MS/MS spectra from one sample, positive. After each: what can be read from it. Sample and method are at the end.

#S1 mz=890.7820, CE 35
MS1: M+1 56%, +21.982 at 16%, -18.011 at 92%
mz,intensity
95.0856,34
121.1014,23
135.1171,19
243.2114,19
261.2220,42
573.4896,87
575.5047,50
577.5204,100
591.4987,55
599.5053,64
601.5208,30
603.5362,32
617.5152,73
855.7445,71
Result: C55H104NO7+; most likely C55H100O7 as [M+NH4]+. No structure assigned. Class: Glycerolipids. Confidence 0.95. Elutes at 829 s.
Assigned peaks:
  855.7445 = C55H99O6+
  617.5152 = C39H69O5+
  603.5362 = C39H71O4+
  601.5208 = C39H69O4+
  591.4987 = C37H67O5+
  577.5204 = C37H69O4+
  575.5047 = C37H67O4+
  573.4896 = C37H65O4+
  261.2220 = C18H29O+
  243.2114 = C18H27+
  95.0856 = C7H11+

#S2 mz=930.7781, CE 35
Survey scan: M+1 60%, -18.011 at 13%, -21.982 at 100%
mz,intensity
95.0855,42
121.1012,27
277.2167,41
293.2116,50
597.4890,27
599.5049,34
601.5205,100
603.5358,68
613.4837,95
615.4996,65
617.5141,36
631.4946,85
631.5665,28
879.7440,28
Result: Best ion formula, uncertain: C57H104NO8+. Elutes at 829 s.
Assigned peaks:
  631.5665 = C41H75O4+
  631.4946 = C39H67O6+
  617.5141 = C39H69O5+
  615.4996 = C39H67O5+
  613.4837 = C39H65O5+
  603.5358 = C39H71O4+
  601.5205 = C39H69O4+
  599.5049 = C39H67O4+
  597.4890 = C39H65O4+
  293.2116 = C18H29O3+
  277.2167 = C18H29O2+
  95.0855 = C7H11+

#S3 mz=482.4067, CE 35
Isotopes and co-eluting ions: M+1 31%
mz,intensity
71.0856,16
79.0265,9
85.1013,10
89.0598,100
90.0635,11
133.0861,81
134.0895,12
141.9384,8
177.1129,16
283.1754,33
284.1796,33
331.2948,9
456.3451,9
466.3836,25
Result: C25H56NO7+; most likely C25H52O7 as [M+NH4]+. No structure assigned. Class: Organooxygen compounds. Confidence 0.83. Elutes at 829 s.
Candidates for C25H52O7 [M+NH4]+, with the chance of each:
  CCCCCCCCCCCCCOCCOCCOCCOCCOCCOCCO, p=27%
  CCCCCCCCCCCC(C)OCCOCCOCCOCCOCCOCCO (in silico), p=8%
  other, p=65%
Assigned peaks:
  283.1754 = C12H27O7+
  85.1013 = C6H13+
  71.0856 = C5H11+

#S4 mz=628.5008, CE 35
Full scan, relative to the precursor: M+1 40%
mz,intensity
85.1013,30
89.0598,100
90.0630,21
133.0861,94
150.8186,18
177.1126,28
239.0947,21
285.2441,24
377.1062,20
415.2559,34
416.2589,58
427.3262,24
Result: Best ion formula, uncertain: C32H70NO10+. Class: Organooxygen compounds. Confidence 0.80. Elutes at 830 s.
Assigned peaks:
  415.2559 = C18H39O10+
  285.2441 = C20H31N+•
  177.1126 = C8H17O4+
  133.0861 = C6H13O3+
  89.0598 = C4H9O2+
  85.1013 = C6H13+

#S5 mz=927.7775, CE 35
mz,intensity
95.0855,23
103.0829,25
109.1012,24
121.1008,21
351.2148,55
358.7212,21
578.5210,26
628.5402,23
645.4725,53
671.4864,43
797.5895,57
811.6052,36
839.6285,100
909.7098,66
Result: Best ion formula, uncertain: C57H108KO6+. This ion alone may not settle the call. The spectrum may be mixed. Elutes at 831 s.

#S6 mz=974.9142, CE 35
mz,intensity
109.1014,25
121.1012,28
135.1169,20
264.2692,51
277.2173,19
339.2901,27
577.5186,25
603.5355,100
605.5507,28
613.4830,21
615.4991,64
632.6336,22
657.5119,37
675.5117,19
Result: Best ion formula, uncertain: C62H120NO6+. Class: Glycerolipids. Confidence 0.80. The spectrum may be mixed. Elutes at 831 s.
Assigned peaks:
  632.6336 = C42H82NO2+
  605.5507 = C39H73O4+
  603.5355 = C39H71O4+
  577.5186 = C37H69O4+
  339.2901 = C21H39O3+
  277.2173 = C18H29O2+
  264.2692 = C18H34N+
  109.1014 = C8H13+

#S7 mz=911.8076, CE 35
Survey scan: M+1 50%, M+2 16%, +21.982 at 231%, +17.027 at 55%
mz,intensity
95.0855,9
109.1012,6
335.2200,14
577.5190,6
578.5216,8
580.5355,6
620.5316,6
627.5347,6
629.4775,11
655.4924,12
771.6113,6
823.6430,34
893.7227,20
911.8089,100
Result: Best ion formula, uncertain: C57H108NaO6+. This scan alone may not settle the call. Elutes at 831 s.

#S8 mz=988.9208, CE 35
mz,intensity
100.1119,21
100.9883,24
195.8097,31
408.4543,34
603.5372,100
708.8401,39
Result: Ion formula C63H120NO6+; adduct and structure open. The selected precursor is its M+2 isotope peak. Elutes at 831 s.

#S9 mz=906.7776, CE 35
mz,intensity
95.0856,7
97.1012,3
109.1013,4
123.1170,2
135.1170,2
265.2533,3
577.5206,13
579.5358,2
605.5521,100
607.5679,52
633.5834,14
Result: Best ion formula, uncertain: C55H104NO8+. The spectrum may be mixed. Elutes at 832 s.
Assigned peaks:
  633.5834 = C41H77O4+
  607.5679 = C39H75O4+
  605.5521 = C39H73O4+
  577.5206 = C37H69O4+
  109.1013 = C8H13+
  95.0856 = C7H11+

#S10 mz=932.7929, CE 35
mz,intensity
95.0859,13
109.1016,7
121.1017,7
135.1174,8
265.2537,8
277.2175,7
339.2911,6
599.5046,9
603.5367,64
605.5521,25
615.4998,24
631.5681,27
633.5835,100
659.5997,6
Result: Best ion formula, uncertain: C57H106NO8+. The spectrum may be mixed. Elutes at 832 s.
Assigned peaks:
  659.5997 = C43H79O4+
  633.5835 = C41H77O4+
  631.5681 = C41H75O4+
  615.4998 = C39H67O5+
  605.5521 = C39H73O4+
  603.5367 = C39H71O4+
  599.5046 = C39H67O4+
  339.2911 = C21H39O3+
  277.2175 = C18H29O2+
  265.2537 = C18H33O+
  109.1016 = C8H13+
  95.0859 = C7H11+

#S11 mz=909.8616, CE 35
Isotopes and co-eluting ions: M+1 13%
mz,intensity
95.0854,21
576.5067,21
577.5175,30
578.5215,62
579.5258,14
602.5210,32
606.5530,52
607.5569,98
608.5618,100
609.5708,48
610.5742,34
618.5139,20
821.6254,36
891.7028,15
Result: Ion formula C56H113N2O6+; adduct and structure open. This ion alone may not settle the call. Elutes at 833 s.

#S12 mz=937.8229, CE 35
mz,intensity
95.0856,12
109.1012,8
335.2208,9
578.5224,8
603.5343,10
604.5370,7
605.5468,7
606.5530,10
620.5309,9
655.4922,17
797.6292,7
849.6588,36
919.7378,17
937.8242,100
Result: Best ion formula, uncertain: C61H109O6+. This scan alone may not settle the call. The spectrum may be mixed. Elutes at 833 s.

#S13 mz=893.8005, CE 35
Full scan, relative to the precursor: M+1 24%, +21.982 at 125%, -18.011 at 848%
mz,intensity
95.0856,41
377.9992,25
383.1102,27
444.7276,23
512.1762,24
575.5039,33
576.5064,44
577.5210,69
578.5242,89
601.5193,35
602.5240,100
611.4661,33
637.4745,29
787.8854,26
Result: Ion formula C55H106NO7+; adduct and structure open. The selected precursor is its M+1 isotope peak. Elutes at 834 s.

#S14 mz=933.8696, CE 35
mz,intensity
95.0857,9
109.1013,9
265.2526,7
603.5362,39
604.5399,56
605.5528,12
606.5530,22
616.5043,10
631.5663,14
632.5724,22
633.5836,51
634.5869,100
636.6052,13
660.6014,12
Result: Ion formula C59H114NO6+; adduct and structure open. The selected precursor is its M+1 isotope peak. The spectrum may be mixed. Elutes at 834 s.

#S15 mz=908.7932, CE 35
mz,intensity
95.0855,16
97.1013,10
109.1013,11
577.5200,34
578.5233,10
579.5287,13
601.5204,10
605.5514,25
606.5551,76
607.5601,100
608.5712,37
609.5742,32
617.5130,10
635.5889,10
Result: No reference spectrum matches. No confident formula. Small ions: 109.1013 C8H13+, 97.1013 C7H13+, 95.0855 C7H11+. The spectrum may be mixed. Elutes at 834 s.

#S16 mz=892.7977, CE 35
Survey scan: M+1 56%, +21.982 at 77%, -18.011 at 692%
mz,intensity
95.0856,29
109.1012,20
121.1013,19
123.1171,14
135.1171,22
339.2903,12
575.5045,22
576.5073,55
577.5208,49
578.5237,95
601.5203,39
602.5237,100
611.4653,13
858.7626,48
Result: Ion formula C55H106NO7+; adduct and structure open. Elutes at 837 s.

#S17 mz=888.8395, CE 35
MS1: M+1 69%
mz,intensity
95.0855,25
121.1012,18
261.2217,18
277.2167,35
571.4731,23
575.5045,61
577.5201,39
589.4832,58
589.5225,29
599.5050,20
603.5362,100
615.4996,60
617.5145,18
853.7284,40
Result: Best ion formula, uncertain: C57H110NO5+. Elutes at 838 s.
Assigned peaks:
  603.5362 = C39H71O4+
  577.5201 = C37H69O4+
  575.5045 = C37H67O4+
  277.2167 = C18H29O2+
  261.2217 = C18H29O+
  95.0855 = C7H11+

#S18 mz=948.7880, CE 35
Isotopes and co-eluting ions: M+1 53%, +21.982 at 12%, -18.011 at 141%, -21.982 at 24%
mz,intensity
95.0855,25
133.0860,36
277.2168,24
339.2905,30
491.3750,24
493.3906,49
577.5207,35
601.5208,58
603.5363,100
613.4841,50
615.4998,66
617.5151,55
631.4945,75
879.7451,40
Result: Best ion formula, uncertain: C57H106NO9+. Elutes at 840 s.
Assigned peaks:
  631.4945 = C39H67O6+
  617.5151 = C39H69O5+
  615.4998 = C39H67O5+
  603.5363 = C39H71O4+
  601.5208 = C39H69O4+
  577.5207 = C37H69O4+
  493.3906 = C30H53O5+
  491.3750 = C30H51O5+
  339.2905 = C21H39O3+
  277.2168 = C18H29O2+
  95.0855 = C7H11+

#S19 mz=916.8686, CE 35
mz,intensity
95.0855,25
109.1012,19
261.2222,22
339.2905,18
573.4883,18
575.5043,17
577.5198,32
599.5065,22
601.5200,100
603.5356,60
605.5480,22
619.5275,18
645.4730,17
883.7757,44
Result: Ion formula C59H114NO5+; adduct and structure open. Class: Glycerolipids. This scan alone may not settle the call. Confidence 0.92. The spectrum may be mixed. Elutes at 843 s.
Assigned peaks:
  619.5275 = C39H71O5+
  603.5356 = C39H71O4+
  577.5198 = C37H69O4+
  575.5043 = C37H67O4+
  339.2905 = C21H39O3+
  261.2222 = C18H29O+
  109.1012 = C8H13+
  95.0855 = C7H11+

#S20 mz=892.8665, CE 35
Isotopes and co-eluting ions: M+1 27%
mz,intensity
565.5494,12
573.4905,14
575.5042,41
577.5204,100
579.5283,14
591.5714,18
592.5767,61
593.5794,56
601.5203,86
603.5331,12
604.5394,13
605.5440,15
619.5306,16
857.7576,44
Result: Best ion formula, uncertain: C57H112NO5+. The selected precursor is its M+2 isotope peak. Elutes at 846 s.

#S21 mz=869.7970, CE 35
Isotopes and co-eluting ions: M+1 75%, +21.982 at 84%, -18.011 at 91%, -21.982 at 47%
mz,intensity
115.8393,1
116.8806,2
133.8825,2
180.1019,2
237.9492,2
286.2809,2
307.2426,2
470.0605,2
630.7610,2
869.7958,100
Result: Ion formula C55H106NaO5+; adduct and structure open. This ion alone may not settle the call. Elutes at 847 s.

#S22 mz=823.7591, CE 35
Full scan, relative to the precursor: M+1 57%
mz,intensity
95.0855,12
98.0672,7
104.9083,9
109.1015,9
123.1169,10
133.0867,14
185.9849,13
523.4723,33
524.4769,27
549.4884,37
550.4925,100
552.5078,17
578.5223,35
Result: Best ion formula, uncertain: C51H100NO6+. The selected precursor is its M+1 isotope peak. Elutes at 849 s.

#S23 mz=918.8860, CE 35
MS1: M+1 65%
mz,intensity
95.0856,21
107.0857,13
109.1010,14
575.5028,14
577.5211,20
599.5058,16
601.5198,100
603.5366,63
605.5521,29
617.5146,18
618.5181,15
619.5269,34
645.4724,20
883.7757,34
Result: Best ion formula, uncertain: C59H116NO5+. Some main peaks are unassigned, so the spectrum may be mixed. Elutes at 850 s.

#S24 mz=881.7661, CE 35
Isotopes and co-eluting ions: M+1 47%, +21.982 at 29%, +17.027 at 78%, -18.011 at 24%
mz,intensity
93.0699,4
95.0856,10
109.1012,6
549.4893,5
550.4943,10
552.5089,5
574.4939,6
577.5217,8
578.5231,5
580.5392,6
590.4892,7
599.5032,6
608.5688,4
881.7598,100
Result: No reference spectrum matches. No confident formula. Small ions: 109.1012 C8H13+, 95.0856 C7H11+, 93.0699 C7H9+. Elutes at 853 s.

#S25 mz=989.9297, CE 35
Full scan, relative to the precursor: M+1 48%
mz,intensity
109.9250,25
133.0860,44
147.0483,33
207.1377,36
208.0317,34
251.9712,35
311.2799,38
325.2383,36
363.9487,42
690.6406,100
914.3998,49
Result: Best ion formula, uncertain: C63H122NO6+. The selected precursor is its M+1 isotope peak. Elutes at 855 s.

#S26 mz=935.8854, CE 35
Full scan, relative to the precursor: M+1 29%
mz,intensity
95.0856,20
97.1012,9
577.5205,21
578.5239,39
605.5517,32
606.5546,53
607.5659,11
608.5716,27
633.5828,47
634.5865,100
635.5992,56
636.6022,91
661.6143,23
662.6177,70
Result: Ion formula C59H116NO6+; adduct and structure open. The selected precursor is its M+1 isotope peak. Elutes at 855 s.

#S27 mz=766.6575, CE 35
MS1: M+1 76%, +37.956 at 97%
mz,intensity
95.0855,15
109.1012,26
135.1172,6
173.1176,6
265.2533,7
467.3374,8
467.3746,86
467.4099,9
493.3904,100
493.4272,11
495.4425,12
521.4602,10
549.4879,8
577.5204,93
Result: Best ion formula, uncertain: C46H88NO7+. Elutes at 856 s.
Assigned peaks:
  577.5204 = C37H69O4+
  549.4879 = C35H65O4+
  495.4425 = C31H59O4+
  493.4272 = C31H57O4+
  493.3904 = C30H53O5+
  467.4099 = C29H55O4+
  467.3746 = C28H51O5+
  467.3374 = C27H47O6+
  265.2533 = C18H33O+
  173.1176 = C9H17O3+
  109.1012 = C8H13+
  95.0855 = C7H11+

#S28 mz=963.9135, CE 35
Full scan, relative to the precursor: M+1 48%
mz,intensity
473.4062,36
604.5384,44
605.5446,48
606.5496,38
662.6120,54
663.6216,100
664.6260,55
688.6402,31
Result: Best ion formula, uncertain: C61H120NO6+. The selected precursor is its M+1 isotope peak. Elutes at 856 s.

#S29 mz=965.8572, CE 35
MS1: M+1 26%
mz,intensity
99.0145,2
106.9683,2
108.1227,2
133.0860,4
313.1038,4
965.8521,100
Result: Best ion formula, uncertain: C61H114NaO6+. This ion alone may not settle the call. Elutes at 859 s.

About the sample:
Source: Homo sapiens
MS platform: Obitrap ID-X Tribrid
Clinical group: deceased body donor
Decomposition stage: Fresh
Material: tibial bone
Method: reversed-phase C18, positive ESI, lipidomics
Time: 2-10 days (fresh, pre-placement)
Study: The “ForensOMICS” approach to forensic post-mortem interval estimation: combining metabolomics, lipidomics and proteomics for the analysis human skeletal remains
